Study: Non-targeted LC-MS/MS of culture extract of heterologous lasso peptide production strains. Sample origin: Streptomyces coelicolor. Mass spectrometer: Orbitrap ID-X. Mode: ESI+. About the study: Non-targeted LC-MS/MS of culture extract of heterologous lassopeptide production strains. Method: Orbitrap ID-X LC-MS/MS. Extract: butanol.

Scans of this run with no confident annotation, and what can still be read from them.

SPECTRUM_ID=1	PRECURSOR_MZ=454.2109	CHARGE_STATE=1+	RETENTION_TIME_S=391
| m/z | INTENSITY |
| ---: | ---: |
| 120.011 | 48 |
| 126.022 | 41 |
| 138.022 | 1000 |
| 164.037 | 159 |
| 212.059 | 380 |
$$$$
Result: Formula candidates: C19H36NO9S+ (87% of fragment height). Top candidate: [M+H]+ of C19H35NO9S. If C19H36NO9S+: fragments: 212.059 C6H14NO5S+, 164.037 C5H10NO3S+, 138.022 C3H8NO3S+, 126.022 C2H8NO3S+, 120.011 C3H6NO2S+. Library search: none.

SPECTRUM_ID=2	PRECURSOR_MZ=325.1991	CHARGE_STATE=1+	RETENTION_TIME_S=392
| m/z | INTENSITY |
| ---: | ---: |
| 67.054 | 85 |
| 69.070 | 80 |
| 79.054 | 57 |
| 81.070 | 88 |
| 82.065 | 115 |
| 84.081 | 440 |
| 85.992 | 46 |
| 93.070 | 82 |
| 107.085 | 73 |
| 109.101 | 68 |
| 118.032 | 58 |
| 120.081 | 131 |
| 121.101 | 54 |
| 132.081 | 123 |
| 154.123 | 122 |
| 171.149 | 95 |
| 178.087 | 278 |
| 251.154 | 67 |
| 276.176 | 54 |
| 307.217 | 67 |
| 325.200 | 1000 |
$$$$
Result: Low-mass fragments fit 171.149 C9H19N2O+, 154.123 C9H16NO+, 132.081 C9H10N+, 121.101 C9H13+, 120.081 C8H10N+, 109.101 C8H13+, 107.085 C8H11+, 93.070 C7H9+, 84.081 C5H10N+, 82.065 C5H8N+, 81.070 C6H9+, 79.054 C6H7+, 69.070 C5H9+, 67.054 C5H7+. Possible markers: 120.081 (phenylalanine immonium), 84.081 (lysine or pipecolate immonium). Formula candidates: C14H25N6O3+ (81% of fragment height). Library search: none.

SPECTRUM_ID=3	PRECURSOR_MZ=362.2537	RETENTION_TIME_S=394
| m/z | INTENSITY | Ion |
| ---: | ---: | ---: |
| 69.070 | 48 | C5H9+ |
| 81.070 | 58 | C6H9+ |
| 83.086 | 62 | C6H11+ |
| 86.060 | 144 | C4H8NO+ |
| 88.076 | 48 | C4H10NO+ |
| 91.055 | 1000 | C7H7+ |
| 95.086 | 42 | C7H11+ |
| 109.102 | 46 | C8H13+ |
| 133.101 | 45 | C10H13+ |
| 147.129 | 63 |  |
| 152.071 | 64 | C8H10NO2+ |
| 164.986 | 64 |  |
| 184.097 | 79 | C9H14NO3+ |
| 226.066 | 66 |  |
| 254.251 | 128 |  |
| 266.214 | 54 |  |
| 270.246 | 242 |  |
| 276.197 | 51 | C17H26NO2+ |
| 294.210 | 146 |  |
| 296.225 | 204 |  |
| 308.225 | 211 |  |
| 312.219 | 49 |  |
$$$$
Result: Ion formula probably C18H36NO6+.
Candidates, with the chance of each: Broussonetine F, O=C(CCCCO)CCCCCCCC(O)C1NC(CO)C(O)C1O as [M+H]+, p=0.19; Gliomasolide D, CC(O)CCCC1CCCCCC(O)CC(O)C(O)C=CC(=O)O1 as [M+NH4]+, p=0.06; delta14-10-PhytoF, CCC(O)C=CC1OC(C(O)CCCCCCCC(=O)O)CC1O as [M+NH4]+, p=0.05; not listed, p=0.70

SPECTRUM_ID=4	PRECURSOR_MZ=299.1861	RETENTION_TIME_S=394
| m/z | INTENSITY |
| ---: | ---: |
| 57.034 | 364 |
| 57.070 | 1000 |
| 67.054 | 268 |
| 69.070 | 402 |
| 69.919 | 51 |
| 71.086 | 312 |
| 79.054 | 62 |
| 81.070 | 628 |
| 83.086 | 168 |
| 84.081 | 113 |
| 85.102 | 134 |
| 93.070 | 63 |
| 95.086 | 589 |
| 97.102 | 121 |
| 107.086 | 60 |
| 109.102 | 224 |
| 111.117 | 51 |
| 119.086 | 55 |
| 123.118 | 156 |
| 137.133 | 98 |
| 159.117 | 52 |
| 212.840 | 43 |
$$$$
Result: Low-mass fragments fit 111.117 C8H15+, 107.086 C8H11+, 97.102 C7H13+, 95.086 C7H11+, 93.070 C7H9+, 85.102 C6H13+, 84.081 C5H10N+, 83.086 C6H11+, 81.070 C6H9+, 79.054 C6H7+, 71.086 C5H11+, 69.070 C5H9+, 67.054 C5H7+, 57.070 C4H9+, 57.034 C3H5O+. Formula: undetermined. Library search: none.

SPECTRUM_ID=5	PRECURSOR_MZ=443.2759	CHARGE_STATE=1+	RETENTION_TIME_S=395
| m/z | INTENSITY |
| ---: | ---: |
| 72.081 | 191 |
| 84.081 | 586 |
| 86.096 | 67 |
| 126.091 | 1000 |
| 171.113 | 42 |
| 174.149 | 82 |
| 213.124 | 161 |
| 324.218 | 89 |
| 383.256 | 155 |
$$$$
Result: Formula candidates: C22H39N2O7+ (74% of fragment height). Top candidate: [M+H]+ of C22H38N2O7. If C22H39N2O7+: assigned ions: 324.218 C18H30NO4+, 213.124 C10H17N2O3+, 174.149 C9H20NO2+, 171.113 C8H15N2O2+, 126.091 C7H12NO+, 86.096 C5H12N+, 84.081 C5H10N+, 72.081 C4H10N+. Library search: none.

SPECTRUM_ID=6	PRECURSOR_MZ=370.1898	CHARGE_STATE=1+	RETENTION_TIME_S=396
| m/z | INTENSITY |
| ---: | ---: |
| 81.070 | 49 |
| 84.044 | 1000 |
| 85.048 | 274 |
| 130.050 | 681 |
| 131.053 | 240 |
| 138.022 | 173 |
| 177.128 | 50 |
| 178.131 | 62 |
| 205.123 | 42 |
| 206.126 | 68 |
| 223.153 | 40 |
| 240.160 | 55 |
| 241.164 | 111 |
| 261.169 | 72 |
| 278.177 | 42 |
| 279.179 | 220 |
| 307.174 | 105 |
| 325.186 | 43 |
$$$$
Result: Low-mass fragments fit 130.050 C5H8NO3+, 84.044 C4H6NO+. Possible markers: 84.044 (glutamate or glutamine fragment). Formula candidates: C15H32NO7S+ (65% of fragment height). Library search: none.

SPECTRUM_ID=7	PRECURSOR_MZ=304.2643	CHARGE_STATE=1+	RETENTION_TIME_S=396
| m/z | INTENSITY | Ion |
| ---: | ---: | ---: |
| 58.065 | 357 | C3H8N+ |
| 79.054 | 90 | C6H7+ |
| 80.057 | 54 |  |
| 81.070 | 60 | C6H9+ |
| 91.054 | 1000 | C7H7+ |
| 93.070 | 80 | C7H9+ |
| 94.073 | 80 |  |
| 95.085 | 56 | C7H11+ |
| 107.085 | 82 | C8H11+ |
| 108.089 | 89 |  |
| 121.101 | 65 | C9H13+ |
| 122.104 | 73 |  |
| 136.084 | 51 |  |
| 150.100 | 47 |  |
| 178.168 | 42 |  |
| 206.162 | 189 |  |
| 212.202 | 262 | C13H26NO+ |
| 304.265 | 259 | C20H34NO+ precursor |
$$$$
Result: Ion C20H34NO+, likely [M+H]+ of C20H33NO; structure open.
Candidates for C20H33NO [M+H]+, with the chance of each: CCC1(C)CC(CCNCc2ccccc2)(C(C)C)CCO1, p=0.15; not listed, p=0.85

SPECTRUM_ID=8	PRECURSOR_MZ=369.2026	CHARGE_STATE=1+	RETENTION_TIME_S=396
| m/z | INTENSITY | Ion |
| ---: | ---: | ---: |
| 81.070 | 40 | C6H9+ |
| 84.044 | 1000 | C4H6NO+ |
| 85.048 | 270 |  |
| 130.050 | 729 | C5H8NO3+ |
| 131.053 | 251 |  |
| 138.022 | 42 |  |
| 177.128 | 45 | C12H17O+ |
| 178.131 | 73 |  |
| 206.126 | 62 |  |
| 240.160 | 41 |  |
| 241.163 | 103 |  |
| 261.169 | 74 | C13H25O5+ |
| 278.177 | 43 |  |
| 279.179 | 205 |  |
| 307.175 | 121 |  |
$$$$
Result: Ion C18H29N2O6+, likely [M+H]+ of C18H28N2O6; structure open. Likely class: Carboxylic acids and derivatives.
